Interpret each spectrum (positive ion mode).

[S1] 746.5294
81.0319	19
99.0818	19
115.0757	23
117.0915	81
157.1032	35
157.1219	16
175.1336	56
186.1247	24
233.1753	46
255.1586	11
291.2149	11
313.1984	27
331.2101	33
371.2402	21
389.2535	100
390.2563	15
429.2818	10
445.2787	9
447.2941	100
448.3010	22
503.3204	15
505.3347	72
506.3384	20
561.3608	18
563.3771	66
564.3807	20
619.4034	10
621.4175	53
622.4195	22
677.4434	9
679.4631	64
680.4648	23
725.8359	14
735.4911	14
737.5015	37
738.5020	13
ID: Small ions: 157.1219 C9H17O2+, 117.0915 C6H13O2+, 115.0757 C6H11O2+. No formula scored well. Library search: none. Retention time: 565 s.

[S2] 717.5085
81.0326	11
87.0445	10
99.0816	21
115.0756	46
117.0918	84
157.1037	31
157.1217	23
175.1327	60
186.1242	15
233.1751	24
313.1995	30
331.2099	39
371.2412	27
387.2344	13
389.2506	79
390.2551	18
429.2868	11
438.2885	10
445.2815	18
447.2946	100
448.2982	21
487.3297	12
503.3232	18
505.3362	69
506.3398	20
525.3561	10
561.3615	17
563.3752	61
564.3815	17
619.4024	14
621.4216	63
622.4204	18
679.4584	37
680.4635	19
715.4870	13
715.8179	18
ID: Small ions: 115.0756 C6H11O2+, 87.0445 C4H7O2+. No formula scored well. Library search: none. Retention time: 555 s.

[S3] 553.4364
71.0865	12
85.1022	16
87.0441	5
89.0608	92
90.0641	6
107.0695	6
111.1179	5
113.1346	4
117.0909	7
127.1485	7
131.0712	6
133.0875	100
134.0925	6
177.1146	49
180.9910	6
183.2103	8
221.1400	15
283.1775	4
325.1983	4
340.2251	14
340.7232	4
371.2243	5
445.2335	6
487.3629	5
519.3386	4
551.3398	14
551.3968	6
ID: Small ions: 127.1485 C9H19+, 117.0909 C6H13O2+, 107.0695 C4H11O3+. No formula scored well. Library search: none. Retention time: 447 s.

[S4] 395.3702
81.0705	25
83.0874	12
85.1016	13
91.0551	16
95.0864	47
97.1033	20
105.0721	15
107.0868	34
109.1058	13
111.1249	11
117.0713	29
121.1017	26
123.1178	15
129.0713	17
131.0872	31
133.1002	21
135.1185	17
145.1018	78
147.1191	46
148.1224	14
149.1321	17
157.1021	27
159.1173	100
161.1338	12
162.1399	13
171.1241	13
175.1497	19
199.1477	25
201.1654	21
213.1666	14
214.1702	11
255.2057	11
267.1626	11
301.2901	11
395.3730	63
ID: Small ions: 149.1321 C11H17+, 133.1002 C10H13+, 85.1016 C6H13+. No formula scored well. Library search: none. Retention time: 465 s.

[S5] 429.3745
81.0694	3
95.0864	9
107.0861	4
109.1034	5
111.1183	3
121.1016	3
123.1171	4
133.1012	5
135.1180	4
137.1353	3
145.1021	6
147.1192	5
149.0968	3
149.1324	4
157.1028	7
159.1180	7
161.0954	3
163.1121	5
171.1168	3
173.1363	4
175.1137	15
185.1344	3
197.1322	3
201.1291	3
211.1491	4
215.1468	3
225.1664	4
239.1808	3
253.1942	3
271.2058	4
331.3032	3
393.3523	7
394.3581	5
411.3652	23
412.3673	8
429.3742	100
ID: Mass differences fit H2O to 411.3652. Small ions: 171.1168 C13H15+, 163.1121 C11H15O+, 149.1324 C11H17+, 133.1012 C10H13+, 123.1171 C9H15+, 121.1016 C9H13+, 81.0694 C6H9+. No formula scored well. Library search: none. Retention time: 564 s.

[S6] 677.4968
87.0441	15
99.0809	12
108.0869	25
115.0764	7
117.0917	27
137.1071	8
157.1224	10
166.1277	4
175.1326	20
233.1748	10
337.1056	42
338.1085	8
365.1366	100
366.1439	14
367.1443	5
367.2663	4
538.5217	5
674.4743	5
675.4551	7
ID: Small ions: 157.1224 C9H17O2+, 137.1071 C8H13N2+, 99.0809 C6H11O+, 87.0441 C4H7O2+. No formula scored well. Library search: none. Retention time: 541 s.

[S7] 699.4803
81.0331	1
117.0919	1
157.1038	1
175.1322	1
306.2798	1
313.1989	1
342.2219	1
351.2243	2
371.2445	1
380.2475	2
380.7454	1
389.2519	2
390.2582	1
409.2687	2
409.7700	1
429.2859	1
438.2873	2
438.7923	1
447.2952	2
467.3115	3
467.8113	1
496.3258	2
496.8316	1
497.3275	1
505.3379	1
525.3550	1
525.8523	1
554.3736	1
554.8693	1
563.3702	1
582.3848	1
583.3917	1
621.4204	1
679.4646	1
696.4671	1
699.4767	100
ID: Formula candidates: C34H73N2O8P2+ 0.29. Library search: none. Retention time: 539 s.

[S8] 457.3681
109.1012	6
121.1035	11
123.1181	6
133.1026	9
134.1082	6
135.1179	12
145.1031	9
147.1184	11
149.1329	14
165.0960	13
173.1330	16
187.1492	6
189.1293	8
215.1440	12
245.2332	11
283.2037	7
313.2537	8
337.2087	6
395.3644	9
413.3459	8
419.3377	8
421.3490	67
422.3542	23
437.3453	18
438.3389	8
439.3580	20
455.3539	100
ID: Tentative composition C30H49O3+. This scan alone may not settle the call. Retention time: 483 s.

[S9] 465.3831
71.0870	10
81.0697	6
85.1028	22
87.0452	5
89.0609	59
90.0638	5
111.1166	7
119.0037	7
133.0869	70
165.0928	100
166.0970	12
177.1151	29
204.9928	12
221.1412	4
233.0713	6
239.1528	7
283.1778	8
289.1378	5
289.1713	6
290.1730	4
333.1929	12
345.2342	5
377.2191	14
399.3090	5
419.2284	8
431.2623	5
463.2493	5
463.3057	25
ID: Small ions: 111.1166 C8H15+, 81.0697 C6H9+. No formula scored well. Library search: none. Retention time: 438 s.

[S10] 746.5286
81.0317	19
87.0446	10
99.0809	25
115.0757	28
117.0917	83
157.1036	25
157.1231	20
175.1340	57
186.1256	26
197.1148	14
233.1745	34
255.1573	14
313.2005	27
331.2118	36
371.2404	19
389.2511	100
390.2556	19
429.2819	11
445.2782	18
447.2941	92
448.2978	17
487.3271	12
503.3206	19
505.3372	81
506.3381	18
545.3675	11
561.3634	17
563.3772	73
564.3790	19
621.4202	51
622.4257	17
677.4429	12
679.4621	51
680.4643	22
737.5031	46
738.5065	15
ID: Small ions: 115.0757 C6H11O2+, 99.0809 C6H11O+, 87.0446 C4H7O2+. No formula scored well. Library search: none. Retention time: 567 s.

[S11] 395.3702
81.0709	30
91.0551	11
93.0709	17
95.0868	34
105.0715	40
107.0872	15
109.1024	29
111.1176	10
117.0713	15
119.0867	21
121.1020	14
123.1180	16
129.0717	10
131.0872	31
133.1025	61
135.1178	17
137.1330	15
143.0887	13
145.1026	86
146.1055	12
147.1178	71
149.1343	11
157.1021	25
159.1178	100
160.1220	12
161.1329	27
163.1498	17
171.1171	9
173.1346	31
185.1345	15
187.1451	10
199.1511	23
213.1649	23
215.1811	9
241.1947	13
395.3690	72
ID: Small ions: 171.1171 C13H15+. No formula scored well. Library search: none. Retention time: 464 s.

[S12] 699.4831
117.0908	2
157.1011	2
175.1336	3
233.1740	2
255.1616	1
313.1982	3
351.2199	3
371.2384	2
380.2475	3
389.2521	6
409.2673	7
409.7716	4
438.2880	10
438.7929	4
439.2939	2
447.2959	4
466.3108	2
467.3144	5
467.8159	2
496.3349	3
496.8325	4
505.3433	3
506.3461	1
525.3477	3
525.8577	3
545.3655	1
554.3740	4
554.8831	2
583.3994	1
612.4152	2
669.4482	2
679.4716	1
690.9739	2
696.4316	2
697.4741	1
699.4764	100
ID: Small ions: 157.1011 C12H13+, 117.0908 C6H13O2+. No formula scored well. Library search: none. Retention time: 537 s.

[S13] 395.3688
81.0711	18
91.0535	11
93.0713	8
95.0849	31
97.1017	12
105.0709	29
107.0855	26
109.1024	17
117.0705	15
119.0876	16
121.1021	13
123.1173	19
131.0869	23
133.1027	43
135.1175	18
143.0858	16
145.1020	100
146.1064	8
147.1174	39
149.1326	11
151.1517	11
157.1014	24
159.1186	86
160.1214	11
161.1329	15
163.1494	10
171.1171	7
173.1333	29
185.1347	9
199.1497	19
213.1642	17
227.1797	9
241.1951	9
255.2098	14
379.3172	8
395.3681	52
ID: Small ions: 171.1171 C13H15+, 161.1329 C12H17+, 157.1014 C12H13+, 149.1326 C11H17+, 143.0858 C11H11+, 123.1173 C9H15+, 107.0855 C8H11+, 97.1017 C7H13+, 95.0849 C7H11+, 91.0535 C7H7+. No formula scored well. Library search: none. Retention time: 555 s.

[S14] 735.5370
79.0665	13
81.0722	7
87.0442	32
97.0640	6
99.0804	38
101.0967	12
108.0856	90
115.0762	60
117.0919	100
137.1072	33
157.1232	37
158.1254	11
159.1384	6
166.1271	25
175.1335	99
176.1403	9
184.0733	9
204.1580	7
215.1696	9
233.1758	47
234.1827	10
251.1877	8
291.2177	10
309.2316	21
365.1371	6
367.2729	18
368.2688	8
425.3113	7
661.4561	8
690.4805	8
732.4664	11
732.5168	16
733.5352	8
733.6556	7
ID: Small ions: 159.1384 C9H19O2+, 137.1072 C8H13N2+, 99.0804 C6H11O+, 87.0442 C4H7O2+. No formula scored well. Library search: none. Retention time: 566 s.

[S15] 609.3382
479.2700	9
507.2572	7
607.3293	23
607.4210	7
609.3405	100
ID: Likely siloxane background ion. This scan alone may not settle the call. Retention time: 523 s.

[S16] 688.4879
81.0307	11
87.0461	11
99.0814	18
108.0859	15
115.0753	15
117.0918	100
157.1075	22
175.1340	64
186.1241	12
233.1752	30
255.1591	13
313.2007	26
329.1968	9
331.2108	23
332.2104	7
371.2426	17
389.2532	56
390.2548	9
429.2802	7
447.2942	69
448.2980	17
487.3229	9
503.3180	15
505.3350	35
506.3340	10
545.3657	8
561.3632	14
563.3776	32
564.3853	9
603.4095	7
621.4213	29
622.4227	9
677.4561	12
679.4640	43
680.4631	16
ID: Small ions: 157.1075 C6H13N4O+, 115.0753 C6H11O2+. No formula scored well. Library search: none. Retention time: 540 s.

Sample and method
Organism or sample type: Homo sapiens
Mass spectrometer: maXis
Preparation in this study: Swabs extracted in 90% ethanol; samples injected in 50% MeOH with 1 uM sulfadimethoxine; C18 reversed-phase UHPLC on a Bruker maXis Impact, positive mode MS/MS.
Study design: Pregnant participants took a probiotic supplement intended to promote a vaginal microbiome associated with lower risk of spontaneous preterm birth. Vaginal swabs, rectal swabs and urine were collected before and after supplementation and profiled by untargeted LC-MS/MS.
Sample: treatment: after probiotic supplement; clinical group: pregnant; material: rectal swab; method: C18 RP-UHPLC, positive, Bruker maXis Impact
Study: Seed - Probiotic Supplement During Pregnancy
